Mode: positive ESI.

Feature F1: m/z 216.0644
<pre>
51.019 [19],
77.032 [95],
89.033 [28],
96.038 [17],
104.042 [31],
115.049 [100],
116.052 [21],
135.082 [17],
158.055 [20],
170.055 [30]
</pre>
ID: Tentative composition C12H10NO3+. This scan alone may not settle the call. Much of the strong signal is not assigned to this ion. Eluted at 71 s.

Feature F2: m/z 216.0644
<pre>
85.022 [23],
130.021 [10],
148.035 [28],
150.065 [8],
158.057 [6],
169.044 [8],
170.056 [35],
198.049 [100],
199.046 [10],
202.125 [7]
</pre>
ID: The ion is C12H10NO3+. This scan alone may not settle the call. Much of the strong signal is not assigned to this ion. Eluted at 71 s.

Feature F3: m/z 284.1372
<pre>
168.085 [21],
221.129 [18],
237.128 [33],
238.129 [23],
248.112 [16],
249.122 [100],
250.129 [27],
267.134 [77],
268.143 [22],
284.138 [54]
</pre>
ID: Tentative composition C16H18N3O2+. This scan alone may not settle the call. Eluted at 63 s.

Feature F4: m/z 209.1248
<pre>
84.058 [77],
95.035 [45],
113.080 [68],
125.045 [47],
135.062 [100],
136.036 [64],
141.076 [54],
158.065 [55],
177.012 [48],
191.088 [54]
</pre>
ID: Unassigned. Eluted at 53 s.

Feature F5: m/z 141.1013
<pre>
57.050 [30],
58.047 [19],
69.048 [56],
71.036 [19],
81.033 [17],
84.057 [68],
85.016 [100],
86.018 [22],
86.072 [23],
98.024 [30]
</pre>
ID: Tentative composition C7H13N2O+. This scan alone may not settle the call. Much of the strong signal is not assigned to this ion. Eluted at 44 s.

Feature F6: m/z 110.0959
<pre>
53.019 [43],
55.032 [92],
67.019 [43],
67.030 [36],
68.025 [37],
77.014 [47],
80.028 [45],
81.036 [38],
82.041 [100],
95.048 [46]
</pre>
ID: Tentative composition C7H12N+. Much of the strong signal is not assigned to this ion. Eluted at 50 s.

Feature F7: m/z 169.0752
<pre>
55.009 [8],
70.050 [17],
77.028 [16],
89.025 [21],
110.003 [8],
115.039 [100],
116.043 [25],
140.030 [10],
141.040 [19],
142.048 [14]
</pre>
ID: The ion is C11H9N2+. This scan alone may not settle the call. Much of the strong signal is not assigned to this ion. Eluted at 66 s.

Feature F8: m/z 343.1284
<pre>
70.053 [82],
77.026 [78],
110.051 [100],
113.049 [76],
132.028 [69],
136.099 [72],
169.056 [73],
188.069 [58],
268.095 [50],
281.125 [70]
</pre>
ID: Neutral losses: C2H5NO2 to 268.095. Eluted at 64 s.

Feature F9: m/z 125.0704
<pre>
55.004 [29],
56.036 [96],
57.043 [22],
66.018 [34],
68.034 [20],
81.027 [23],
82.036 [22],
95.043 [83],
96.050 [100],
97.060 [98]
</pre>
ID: The ion is C6H9N2O+. This scan alone may not settle the call. Much of the strong signal is not assigned to this ion. Eluted at 42 s.

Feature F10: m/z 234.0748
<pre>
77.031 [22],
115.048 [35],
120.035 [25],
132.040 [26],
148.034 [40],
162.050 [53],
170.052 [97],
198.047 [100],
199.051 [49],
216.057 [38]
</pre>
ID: The ion is C12H12NO4+. This scan alone may not settle the call. Much of the strong signal is not assigned to this ion. Eluted at 71 s.

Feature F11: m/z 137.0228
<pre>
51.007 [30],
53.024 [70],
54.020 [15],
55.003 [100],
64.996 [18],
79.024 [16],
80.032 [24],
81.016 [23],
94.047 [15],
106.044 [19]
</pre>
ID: Tentative composition C7H5O3+. This scan alone may not settle the call. Much of the strong signal is not assigned to this ion. Eluted at 40 s.

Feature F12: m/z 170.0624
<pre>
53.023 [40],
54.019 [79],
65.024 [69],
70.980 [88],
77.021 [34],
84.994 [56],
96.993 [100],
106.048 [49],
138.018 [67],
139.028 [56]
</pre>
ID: The ion is C8H12NOS+. This scan alone may not settle the call. Much of the strong signal is not assigned to this ion. Eluted at 42 s.

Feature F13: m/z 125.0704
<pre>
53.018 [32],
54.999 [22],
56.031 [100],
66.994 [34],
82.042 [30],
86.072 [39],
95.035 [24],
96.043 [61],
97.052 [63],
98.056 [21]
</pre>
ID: The ion is C6H9N2O+. This scan alone may not settle the call. Much of the strong signal is not assigned to this ion. Eluted at 45 s.

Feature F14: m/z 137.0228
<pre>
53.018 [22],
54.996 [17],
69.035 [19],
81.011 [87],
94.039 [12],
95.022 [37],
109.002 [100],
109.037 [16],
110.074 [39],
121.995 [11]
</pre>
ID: Tentative composition C7H5O3+. This scan alone may not settle the call. Eluted at 50 s.

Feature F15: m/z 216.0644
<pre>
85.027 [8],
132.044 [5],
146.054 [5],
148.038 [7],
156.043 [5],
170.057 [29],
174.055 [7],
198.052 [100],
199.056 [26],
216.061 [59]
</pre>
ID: Neutral losses: H2O to 198.052. Candidate ion formulas, none certain: C12H10NO3+ 0.89. The first would be C12H9NO3 as [M+H]+. Assuming C12H10NO3+: peaks explained: 198.052 C12H8NO2+, 174.055 C10H8NO2+, 156.043 C10H6NO+, 148.038 C8H6NO2+, 132.044 C8H6NO+, 85.027 C4H5O2+. Eluted at 68 s.

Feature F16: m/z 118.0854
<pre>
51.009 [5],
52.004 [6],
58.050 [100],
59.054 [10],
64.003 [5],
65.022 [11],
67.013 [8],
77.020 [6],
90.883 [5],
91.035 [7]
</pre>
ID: Tentative composition C5H12NO2+. This scan alone may not settle the call. Much of the strong signal is not assigned to this ion. Eluted at 41 s.

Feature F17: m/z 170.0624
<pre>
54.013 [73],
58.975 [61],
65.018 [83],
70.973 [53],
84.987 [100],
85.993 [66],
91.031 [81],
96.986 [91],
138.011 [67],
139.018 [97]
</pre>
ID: Tentative composition C8H12NOS+. This scan alone may not settle the call. Much of the strong signal is not assigned to this ion. Eluted at 44 s.

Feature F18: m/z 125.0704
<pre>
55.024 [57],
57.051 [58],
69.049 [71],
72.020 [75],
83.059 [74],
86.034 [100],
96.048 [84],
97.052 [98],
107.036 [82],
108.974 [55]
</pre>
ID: The ion is C6H9N2O+. This scan alone may not settle the call. Eluted at 43 s.

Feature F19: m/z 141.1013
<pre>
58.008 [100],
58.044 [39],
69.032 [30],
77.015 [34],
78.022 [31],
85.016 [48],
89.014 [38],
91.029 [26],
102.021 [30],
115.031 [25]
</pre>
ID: Tentative composition C7H13N2O+. This scan alone may not settle the call. Much of the strong signal is not assigned to this ion. Eluted at 44 s.

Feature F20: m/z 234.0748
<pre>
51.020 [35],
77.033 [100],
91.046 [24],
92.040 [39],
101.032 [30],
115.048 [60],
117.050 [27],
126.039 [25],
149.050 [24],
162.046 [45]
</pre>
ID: Tentative composition C12H12NO4+. This scan alone may not settle the call. Much of the strong signal is not assigned to this ion. Eluted at 71 s.

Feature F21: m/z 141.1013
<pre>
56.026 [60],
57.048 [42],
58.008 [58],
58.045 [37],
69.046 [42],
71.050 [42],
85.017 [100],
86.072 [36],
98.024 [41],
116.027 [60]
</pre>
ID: Tentative composition C7H13N2O+. This ion alone may not settle the call. Much of the strong signal is not assigned to this ion. Eluted at 45 s.

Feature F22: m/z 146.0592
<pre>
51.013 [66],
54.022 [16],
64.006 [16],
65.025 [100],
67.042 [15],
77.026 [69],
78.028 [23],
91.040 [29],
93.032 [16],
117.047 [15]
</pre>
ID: Tentative composition C9H8NO+. This scan alone may not settle the call. (p = 0.85). Eluted at 66 s.
Peaks: 93.032 C6H5O+ (loss of C3H3N)

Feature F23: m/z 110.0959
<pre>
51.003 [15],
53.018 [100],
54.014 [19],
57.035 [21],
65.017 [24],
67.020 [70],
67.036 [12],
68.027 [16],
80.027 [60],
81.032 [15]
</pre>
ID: Tentative composition C7H12N+. Much of the strong signal is not assigned to this ion. Eluted at 49 s.

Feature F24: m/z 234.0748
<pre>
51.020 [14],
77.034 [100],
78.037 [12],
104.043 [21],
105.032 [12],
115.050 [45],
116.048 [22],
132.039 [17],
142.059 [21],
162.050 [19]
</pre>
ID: Tentative composition C12H12NO4+. This scan alone may not settle the call. Much of the strong signal is not assigned to this ion. Eluted at 70 s.

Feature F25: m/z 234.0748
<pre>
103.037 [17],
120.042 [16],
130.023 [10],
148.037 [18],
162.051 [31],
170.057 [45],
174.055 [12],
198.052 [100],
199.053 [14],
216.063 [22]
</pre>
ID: The ion is C12H12NO4+. This scan alone may not settle the call. Eluted at 68 s.

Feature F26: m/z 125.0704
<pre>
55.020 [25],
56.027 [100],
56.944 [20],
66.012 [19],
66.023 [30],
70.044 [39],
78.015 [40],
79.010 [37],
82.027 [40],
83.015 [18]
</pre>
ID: The ion is C6H9N2O+. This scan alone may not settle the call. Much of the strong signal is not assigned to this ion. Eluted at 43 s.

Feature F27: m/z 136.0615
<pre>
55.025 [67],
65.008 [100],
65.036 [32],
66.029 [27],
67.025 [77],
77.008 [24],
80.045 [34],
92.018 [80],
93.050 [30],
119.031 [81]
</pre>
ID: The ion is C5H6N5+. Much of the strong signal is not assigned to this ion. Eluted at 70 s.

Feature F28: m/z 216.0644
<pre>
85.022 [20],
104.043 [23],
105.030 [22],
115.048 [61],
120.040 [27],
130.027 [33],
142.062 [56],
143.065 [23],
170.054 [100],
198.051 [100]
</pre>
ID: The ion is C12H10NO3+. This scan alone may not settle the call. Much of the strong signal is not assigned to this ion. Eluted at 70 s.

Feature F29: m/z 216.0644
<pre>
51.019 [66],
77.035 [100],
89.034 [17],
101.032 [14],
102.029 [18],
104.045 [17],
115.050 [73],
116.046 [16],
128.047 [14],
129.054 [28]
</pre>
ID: Tentative composition C12H10NO3+. This scan alone may not settle the call. Much of the strong signal is not assigned to this ion. Eluted at 70 s.

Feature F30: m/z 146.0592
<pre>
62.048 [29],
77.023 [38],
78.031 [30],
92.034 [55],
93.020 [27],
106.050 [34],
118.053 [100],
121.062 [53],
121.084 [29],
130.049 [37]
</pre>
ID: Tentative composition C9H8NO+. This scan alone may not settle the call. Eluted at 66 s.

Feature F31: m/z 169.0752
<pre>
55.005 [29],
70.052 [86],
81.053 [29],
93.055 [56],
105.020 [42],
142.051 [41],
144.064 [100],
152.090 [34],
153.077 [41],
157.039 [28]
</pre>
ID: The ion is C11H9N2+. This scan alone may not settle the call. Eluted at 66 s.

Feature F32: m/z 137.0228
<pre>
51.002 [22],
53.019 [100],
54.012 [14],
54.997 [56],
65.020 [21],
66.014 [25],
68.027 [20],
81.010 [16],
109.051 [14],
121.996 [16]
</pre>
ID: Tentative composition C7H5O3+. This scan alone may not settle the call. Much of the strong signal is not assigned to this ion. Eluted at 50 s.

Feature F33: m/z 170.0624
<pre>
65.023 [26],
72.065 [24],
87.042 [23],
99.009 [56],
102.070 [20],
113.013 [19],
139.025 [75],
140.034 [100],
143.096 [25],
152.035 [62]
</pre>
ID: Tentative composition C8H12NOS+. This scan alone may not settle the call. Eluted at 42 s.

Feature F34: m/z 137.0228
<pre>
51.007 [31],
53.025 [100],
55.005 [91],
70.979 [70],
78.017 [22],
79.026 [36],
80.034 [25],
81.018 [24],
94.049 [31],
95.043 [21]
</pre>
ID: The ion is C7H5O3+. This scan alone may not settle the call. Much of the strong signal is not assigned to this ion. Eluted at 42 s.

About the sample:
Sample origin: Antarctic bacteria
Acquired on: Agilent QTOF
Project: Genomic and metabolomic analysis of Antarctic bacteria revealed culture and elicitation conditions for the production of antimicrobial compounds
